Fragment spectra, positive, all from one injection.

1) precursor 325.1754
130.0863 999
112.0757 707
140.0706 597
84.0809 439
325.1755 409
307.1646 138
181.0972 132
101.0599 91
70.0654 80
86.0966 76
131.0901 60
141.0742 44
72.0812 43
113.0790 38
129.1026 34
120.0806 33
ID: Ion formula probably C16H25N2O5+. Observed at 2.0 min.
Annotated peaks: 70.0654 C4H8N+; 72.0812 C4H10N+; 84.0809 C5H10N+; 86.0966 C5H12N+; 101.0599 C5H9O2+; 112.0757 C6H10NO+; 130.0863 C6H12NO2+; 140.0706 C7H10NO2+; 181.0972 C9H13N2O2+; 307.1646 C16H23N2O4+ (H2O lost); 325.1755 C16H25N2O5+ precursor

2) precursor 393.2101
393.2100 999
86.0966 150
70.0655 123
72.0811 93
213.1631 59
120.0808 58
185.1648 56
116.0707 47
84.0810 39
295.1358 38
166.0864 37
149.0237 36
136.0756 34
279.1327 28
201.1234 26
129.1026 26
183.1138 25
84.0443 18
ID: Ion formula probably C17H30N4NaO5+. The call may need more than this one scan. Observed at 2.0 min.
Annotated peaks: 70.0655 C4H8N+; 72.0811 C4H10N+; 84.0443 C4H6NO+; 84.0810 C5H10N+; 86.0966 C5H12N+; 116.0707 C5H10NO2+; 120.0808 C8H10N+; 129.1026 C6H13N2O+; 136.0756 C8H10NO+; 149.0237 C8H5O3+; 166.0864 C9H12NO2+; 185.1648 C10H21N2O+; 201.1234 C9H17N2O3+; 295.1358 C11H20N4NaO4+ (C6H10O lost); 393.2100 C17H30N4NaO5+ precursor

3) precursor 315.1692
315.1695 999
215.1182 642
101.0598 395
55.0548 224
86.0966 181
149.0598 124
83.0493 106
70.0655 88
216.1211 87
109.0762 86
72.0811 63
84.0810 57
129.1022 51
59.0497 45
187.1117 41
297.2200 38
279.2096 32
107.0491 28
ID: By mass alone: 109.0762 C6H9N2+, 86.0966 C5H12N+, 84.0810 C5H10N+, 72.0811 C4H10N+, 70.0655 C4H8N+, 59.0497 C3H7O+, 55.0548 C4H7+. Possible markers: 86.0966 (leucine or isoleucine immonium). Candidate ion formulas, none certain: C18H23N2O3+ 0.31. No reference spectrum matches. Observed at 2.0 min.

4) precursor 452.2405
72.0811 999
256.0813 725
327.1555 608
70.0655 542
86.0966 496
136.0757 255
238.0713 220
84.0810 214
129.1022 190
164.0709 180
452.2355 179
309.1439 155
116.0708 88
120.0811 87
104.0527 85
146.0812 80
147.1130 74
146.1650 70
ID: By mass alone: 146.1650 C7H20N3+, 146.0812 C6H12NO3+, 120.0811 C8H10N+, 116.0708 C5H10NO2+, 86.0966 C5H12N+, 84.0810 C5H10N+, 72.0811 C4H10N+, 70.0655 C4H8N+. Possible markers: 86.0966 (leucine or isoleucine immonium), 84.0810 (lysine or pipecolate immonium), 70.0655 (proline immonium). No confident formula. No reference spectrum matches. Observed at 2.0 min.

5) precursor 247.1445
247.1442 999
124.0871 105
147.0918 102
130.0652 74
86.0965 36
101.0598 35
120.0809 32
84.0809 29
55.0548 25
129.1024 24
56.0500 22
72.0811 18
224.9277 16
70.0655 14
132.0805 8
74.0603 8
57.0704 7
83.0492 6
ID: Ion formula C14H19N2O2+; adduct and structure open. Observed at 2.0 min.
Annotated peaks: 55.0548 C4H7+; 56.0500 C3H6N+; 57.0704 C4H9+; 70.0655 C4H8N+; 72.0811 C4H10N+; 74.0603 C3H8NO+; 83.0492 C5H7O+; 84.0809 C5H10N+; 86.0965 C5H12N+; 101.0598 C5H9O2+; 120.0809 C8H10N+; 129.1024 C6H13N2O+; 130.0652 C9H8N+; 132.0805 C9H10N+; 147.0918 C9H11N2+; 247.1442 C14H19N2O2+ precursor

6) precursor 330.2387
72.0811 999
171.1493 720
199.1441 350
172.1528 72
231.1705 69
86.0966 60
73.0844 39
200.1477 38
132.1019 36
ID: Likely formula C16H31N3O4 ([M+H]+, ion C16H32N3O4+). Observed at 2.1 min.
Possible structures for C16H31N3O4 [M+H]+ (probability): 29% Val-Val-Leu, CC(C)CC(NC(=O)C(NC(=O)C(N)C(C)C)C(C)C)C(=O)O; 18% Val-Val-Ile, CCC(C)C(NC(=O)C(NC(=O)C(N)C(C)C)C(C)C)C(=O)O; 53% other
Annotated peaks: 72.0811 C4H10N+; 86.0966 C5H12N+; 171.1493 C9H19N2O+; 199.1441 C10H19N2O2+; 231.1705 C11H23N2O3+ (C5H9NO lost)

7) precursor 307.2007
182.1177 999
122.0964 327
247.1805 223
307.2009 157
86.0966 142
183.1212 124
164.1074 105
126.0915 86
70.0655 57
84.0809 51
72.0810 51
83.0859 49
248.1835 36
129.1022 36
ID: Ion formula probably C17H27N2O3+. Observed at 2.0 min.
Annotated peaks: 70.0655 C4H8N+; 72.0810 C4H10N+; 83.0859 C6H11+; 84.0809 C5H10N+; 86.0966 C5H12N+; 122.0964 C8H12N+; 126.0915 C7H12NO+; 164.1074 C10H14NO+; 182.1177 C10H16NO2+; 247.1805 C15H23N2O+ (C2H4O2 lost); 307.2009 C17H27N2O3+ precursor

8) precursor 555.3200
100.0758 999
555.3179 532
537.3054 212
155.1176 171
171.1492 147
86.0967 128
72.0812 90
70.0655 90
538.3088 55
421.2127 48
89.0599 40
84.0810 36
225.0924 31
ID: Ion formula probably C30H43N4O6+. A better scan would help confirm this. Observed at 2.0 min.
Annotated peaks: 70.0655 C4H8N+; 72.0812 C4H10N+; 86.0967 C5H12N+; 100.0758 C5H10NO+; 155.1176 C8H15N2O+; 171.1492 C9H19N2O+; 421.2127 C25H29N2O4+; 537.3054 C30H41N4O5+ (H2O lost); 555.3179 C30H43N4O6+ precursor

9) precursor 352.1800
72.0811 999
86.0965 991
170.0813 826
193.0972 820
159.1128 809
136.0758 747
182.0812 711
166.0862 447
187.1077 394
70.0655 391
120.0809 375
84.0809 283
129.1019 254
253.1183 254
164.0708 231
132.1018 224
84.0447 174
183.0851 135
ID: By mass alone: 120.0809 C8H10N+, 86.0965 C5H12N+, 84.0809 C5H10N+, 84.0447 C4H6NO+, 72.0811 C4H10N+, 70.0655 C4H8N+. Possible markers: 120.0809 (phenylalanine immonium), 86.0965 (leucine or isoleucine immonium), 84.0809 (lysine or pipecolate immonium). No confident formula. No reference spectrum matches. Observed at 2.0 min.

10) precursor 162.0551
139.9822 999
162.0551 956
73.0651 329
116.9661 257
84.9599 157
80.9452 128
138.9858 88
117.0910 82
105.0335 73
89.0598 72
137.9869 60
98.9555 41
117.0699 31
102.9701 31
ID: Ion formula probably C9H8NO2+. A better scan would help confirm this. Some main peaks are unassigned, so the spectrum may be mixed. Observed at 2.0 min.

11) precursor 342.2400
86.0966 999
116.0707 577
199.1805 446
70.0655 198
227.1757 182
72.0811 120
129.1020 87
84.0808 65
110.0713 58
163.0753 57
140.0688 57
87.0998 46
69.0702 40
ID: Tentatively Ile-Ile-Pro, CCC(C)C(N)C(=O)NC(C(=O)N1CCCC1C(=O)O)C(C)CC or a related isomer (C17H31N3O4, [M+H]+). Likely class: Carboxylic acids and derivatives. Observed at 2.0 min.
Possible structures for C17H31N3O4 [M+H]+ (probability): 25% Ile-Ile-Pro, CCC(C)C(N)C(=O)NC(C(=O)N1CCCC1C(=O)O)C(C)CC; 8% Ile-Leu-Pro, CCC(C)C(N)C(=O)NC(CC(C)C)C(=O)N1CCCC1C(=O)O; 5% Leu-Ile-Pro, CCC(C)C(NC(=O)C(N)CC(C)C)C(=O)N1CCCC1C(=O)O; 5% Leu-Leu-Pro, CC(C)CC(N)C(=O)NC(CC(C)C)C(=O)N1CCCC1C(=O)O; 57% other
Annotated peaks: 69.0702 C5H9+; 70.0655 C4H8N+; 72.0811 C4H10N+; 84.0808 C5H10N+; 86.0966 C5H12N+; 110.0713 C5H8N3+; 116.0707 C5H10NO2+; 129.1020 C6H13N2O+; 163.0753 C10H11O2+; 199.1805 C11H23N2O+; 227.1757 C12H23N2O2+

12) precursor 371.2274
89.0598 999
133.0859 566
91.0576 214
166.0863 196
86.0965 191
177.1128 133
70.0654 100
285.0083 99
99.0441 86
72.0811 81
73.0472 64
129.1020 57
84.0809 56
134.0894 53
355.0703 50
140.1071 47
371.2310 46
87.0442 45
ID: By mass alone: 89.0598 C4H9O2+, 86.0965 C5H12N+, 84.0809 C5H10N+, 72.0811 C4H10N+, 70.0654 C4H8N+. Possible markers: 89.0598 (polyethylene glycol unit), 86.0965 (leucine or isoleucine immonium). No confident formula. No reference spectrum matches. Observed at 2.0 min.

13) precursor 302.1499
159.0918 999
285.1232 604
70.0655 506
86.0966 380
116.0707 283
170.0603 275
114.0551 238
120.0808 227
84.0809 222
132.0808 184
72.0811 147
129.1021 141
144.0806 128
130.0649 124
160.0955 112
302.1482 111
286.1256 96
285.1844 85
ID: [M+H]+ of C16H19N3O3; probably trp-pro, NC(Cc1c[nH]c2ccccc12)C(=O)N1CCCC1C(=O)O or a near isomer. Likely class: Carboxylic acids and derivatives. Observed at 2.1 min.
Possible structures for C16H19N3O3 [M+H]+ (probability): 77% trp-pro, NC(Cc1c[nH]c2ccccc12)C(=O)N1CCCC1C(=O)O; 23% other
Annotated peaks: 70.0655 C4H8N+; 72.0811 C4H10N+; 84.0809 C5H10N+; 86.0966 C5H12N+; 114.0551 C5H8NO2+; 116.0707 C5H10NO2+; 120.0808 C8H10N+; 129.1021 C6H13N2O+; 130.0649 C9H8N+; 132.0808 C9H10N+; 144.0806 C10H10N+; 159.0918 C10H11N2+; 170.0603 C11H8NO+; 285.1232 C16H17N2O3+ (NH3 lost); 302.1482 C16H20N3O3+ precursor

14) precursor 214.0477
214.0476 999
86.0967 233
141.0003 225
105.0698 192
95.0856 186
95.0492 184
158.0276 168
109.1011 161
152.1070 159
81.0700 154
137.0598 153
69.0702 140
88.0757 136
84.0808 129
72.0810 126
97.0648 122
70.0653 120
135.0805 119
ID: Ion formula probably C10H9NNaO3+. A better scan would help confirm this. Observed at 2.0 min.

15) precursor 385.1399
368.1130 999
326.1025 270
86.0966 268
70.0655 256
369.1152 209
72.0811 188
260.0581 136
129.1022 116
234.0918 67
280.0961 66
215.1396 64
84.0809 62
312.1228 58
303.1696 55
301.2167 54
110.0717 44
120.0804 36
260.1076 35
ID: Losses from the precursor: NH3 to 368.1130. Candidate ion formulas, none certain: C20H21N2O6+ 0.69; C15H26N2NaO6S+ 0.13. If C20H21N2O6+: main product ions: 368.1130 C20H18NO6+, 326.1025 C18H16NO5+, 312.1228 C18H18NO4+, 280.0961 C17H14NO3+, 234.0918 C16H12NO+, 129.1022 C6H13N2O+, 86.0966 C5H12N+, 84.0809 C5H10N+, 72.0811 C4H10N+, 70.0655 C4H8N+. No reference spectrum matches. Observed at 2.0 min.

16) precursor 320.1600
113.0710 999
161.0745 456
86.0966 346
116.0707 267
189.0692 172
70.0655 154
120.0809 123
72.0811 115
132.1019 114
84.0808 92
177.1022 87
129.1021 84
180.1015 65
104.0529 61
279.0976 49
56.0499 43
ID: Ion formula probably C16H22N3O4+. A better scan would help confirm this. Observed at 2.0 min.
Annotated peaks: 56.0499 C3H6N+; 70.0655 C4H8N+; 72.0811 C4H10N+; 84.0808 C5H10N+; 86.0966 C5H12N+; 113.0710 C5H9N2O+; 116.0707 C5H10NO2+; 120.0809 C8H10N+; 129.1021 C6H13N2O+; 132.1019 C6H14NO2+; 177.1022 C10H13N2O+; 180.1015 C10H14NO2+; 189.0692 C15H9+

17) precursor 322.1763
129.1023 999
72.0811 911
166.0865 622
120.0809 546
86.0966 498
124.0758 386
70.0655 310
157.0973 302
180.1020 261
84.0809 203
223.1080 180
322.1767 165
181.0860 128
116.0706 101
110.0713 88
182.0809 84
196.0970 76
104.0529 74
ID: Tentatively Val-Gly-Phe, CC(C)C(N)C(=O)NCC(=O)NC(Cc1ccccc1)C(=O)O or a related isomer (C16H23N3O4, [M+H]+). Likely class: Polypeptides. Observed at 2.1 min.
Possible structures for C16H23N3O4 [M+H]+ (probability): 64% Val-Gly-Phe, CC(C)C(N)C(=O)NCC(=O)NC(Cc1ccccc1)C(=O)O; 36% other
Annotated peaks: 70.0655 C4H8N+; 72.0811 C4H10N+; 84.0809 C5H10N+; 86.0966 C5H12N+; 110.0713 C5H8N3+; 116.0706 C5H10NO2+; 120.0809 C8H10N+; 124.0758 C7H10NO+; 129.1023 C6H13N2O+; 157.0973 C7H13N2O2+; 166.0865 C9H12NO2+; 180.1020 C10H14NO2+; 181.0860 C10H13O3+; 182.0809 C9H12NO3+; 196.0970 C10H14NO3+; 223.1080 C11H15N2O3+ (C5H9NO lost); 322.1767 C16H24N3O4+ precursor

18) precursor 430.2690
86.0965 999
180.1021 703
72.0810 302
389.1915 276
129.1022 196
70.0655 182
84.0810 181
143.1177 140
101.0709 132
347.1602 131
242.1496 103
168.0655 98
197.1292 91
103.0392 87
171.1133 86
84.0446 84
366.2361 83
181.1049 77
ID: Ion formula probably C19H36N5O6+. A better scan would help confirm this. Observed at 2.0 min.
Annotated peaks: 70.0655 C4H8N+; 72.0810 C4H10N+; 84.0446 C4H6NO+; 84.0810 C5H10N+; 86.0965 C5H12N+; 101.0709 C4H9N2O+; 103.0392 C4H7O3+; 129.1022 C6H13N2O+; 143.1177 C7H15N2O+; 168.0655 C8H10NO3+; 171.1133 C8H15N2O2+; 180.1021 C10H14NO2+; 197.1292 C10H17N2O2+; 242.1496 C11H20N3O3+; 366.2361 C14H32N5O6+ (C5H4 lost)

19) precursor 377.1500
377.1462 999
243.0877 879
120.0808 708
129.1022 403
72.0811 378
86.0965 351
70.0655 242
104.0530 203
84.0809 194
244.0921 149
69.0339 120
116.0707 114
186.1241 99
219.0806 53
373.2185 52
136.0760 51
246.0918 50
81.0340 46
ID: By mass alone: 120.0808 C8H10N+, 116.0707 C5H10NO2+, 86.0965 C5H12N+, 84.0809 C5H10N+, 81.0340 C5H5O+, 72.0811 C4H10N+, 70.0655 C4H8N+, 69.0339 C4H5O+. Possible markers: 120.0808 (phenylalanine immonium), 86.0965 (leucine or isoleucine immonium), 84.0809 (lysine or pipecolate immonium). Candidate ion formulas, none certain: C22H21N2O4+ 0.45. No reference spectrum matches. Observed at 2.1 min.

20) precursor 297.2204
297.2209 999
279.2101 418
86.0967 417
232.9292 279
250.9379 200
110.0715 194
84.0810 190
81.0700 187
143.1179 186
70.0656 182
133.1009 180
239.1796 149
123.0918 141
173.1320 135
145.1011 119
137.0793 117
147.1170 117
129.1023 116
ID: Losses from the precursor: H2O to 279.2101. By mass alone: 173.1320 C13H17+, 147.1170 C11H15+, 145.1011 C11H13+, 133.1009 C10H13+, 86.0967 C5H12N+, 84.0810 C5H10N+, 81.0700 C6H9+, 70.0656 C4H8N+. Possible markers: 86.0967 (leucine or isoleucine immonium), 84.0810 (lysine or pipecolate immonium), 70.0656 (proline immonium). No confident formula. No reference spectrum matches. Observed at 2.1 min.

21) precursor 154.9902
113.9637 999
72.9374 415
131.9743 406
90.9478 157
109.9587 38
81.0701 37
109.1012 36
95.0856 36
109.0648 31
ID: Reads as inorganic or metal-containing ion. Observed at 2.0 min.

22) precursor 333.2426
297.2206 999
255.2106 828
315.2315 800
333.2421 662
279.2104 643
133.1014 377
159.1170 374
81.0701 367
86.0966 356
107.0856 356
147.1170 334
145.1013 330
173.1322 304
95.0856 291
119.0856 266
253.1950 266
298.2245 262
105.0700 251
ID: Losses from the precursor: H2O to 315.2315, 2 H2O to 297.2206, 3 H2O to 279.2104. By mass alone: 173.1322 C13H17+, 159.1170 C12H15+, 147.1170 C11H15+, 145.1013 C11H13+, 133.1014 C10H13+, 119.0856 C9H11+, 107.0856 C8H11+, 105.0700 C8H9+, 95.0856 C7H11+, 86.0966 C5H12N+, 81.0701 C6H9+. Possible markers: 86.0966 (leucine or isoleucine immonium). No confident formula. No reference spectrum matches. Observed at 2.1 min.

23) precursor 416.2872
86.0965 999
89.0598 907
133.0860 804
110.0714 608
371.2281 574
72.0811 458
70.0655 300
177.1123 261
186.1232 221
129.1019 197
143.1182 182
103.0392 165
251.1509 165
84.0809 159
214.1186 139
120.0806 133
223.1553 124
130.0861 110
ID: Ion formula probably C18H42NO9+. Likely class: Organooxygen compounds. A better scan would help confirm this. Observed at 2.0 min.
Annotated peaks: 89.0598 C4H9O2+; 103.0392 C4H7O3+; 133.0860 C6H13O3+; 177.1123 C8H17O4+; 223.1553 C10H23O5+; 371.2281 C16H35O9+ (C2H7N lost)

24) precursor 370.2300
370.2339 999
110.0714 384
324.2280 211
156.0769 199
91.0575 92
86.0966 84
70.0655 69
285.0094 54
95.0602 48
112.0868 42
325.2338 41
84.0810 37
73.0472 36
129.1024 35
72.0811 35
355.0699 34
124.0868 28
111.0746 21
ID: Likely formula C18H31N3O5 ([M+H]+, ion C18H32N3O5+). Observed at 2.1 min.
Annotated peaks: 70.0655 C4H8N+; 72.0811 C4H10N+; 84.0810 C5H10N+; 86.0966 C5H12N+; 95.0602 C5H7N2+; 110.0714 C5H8N3+; 112.0868 C5H10N3+; 124.0868 C6H10N3+; 129.1024 C6H13N2O+; 156.0769 C6H10N3O2+; 324.2280 C17H30N3O3+ (CH2O2 lost); 370.2339 C18H32N3O5+ precursor

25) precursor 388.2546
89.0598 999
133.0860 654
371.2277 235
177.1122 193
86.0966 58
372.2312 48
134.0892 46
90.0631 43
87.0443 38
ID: [M+NH4]+ of C16H34O9, probably Octaethylene glycol, OCCOCCOCCOCCOCCOCCOCCOCCO. Likely class: Organooxygen compounds. Observed at 2.0 min.
Possible structures for C16H34O9 [M+NH4]+ (probability): 72% Octaethylene glycol, OCCOCCOCCOCCOCCOCCOCCOCCO; 28% other
Annotated peaks: 89.0598 C4H9O2+; 133.0860 C6H13O3+; 177.1122 C8H17O4+; 371.2277 C16H35O9+ (NH3 lost)

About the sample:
Source: Rattus norvegicus
Acquired on: Q Exactive
Material: feces
Title: ONR RatStudy
Accession: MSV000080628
